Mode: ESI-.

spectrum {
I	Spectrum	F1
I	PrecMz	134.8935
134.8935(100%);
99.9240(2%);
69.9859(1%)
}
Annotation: Reads as inorganic or metal-containing ion. A better scan would help confirm this. tR 14.6 min. Collision energy 30.

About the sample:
Organism: Arabidopsis thaliana
Mass spectrometer: Thermo Q Exactive HF hybrid Orbitrap
Material: plant tissue
Method: HILIC amide, negative mode
Study: Arabidopsis Nit1 knockout metabolomics
Accession: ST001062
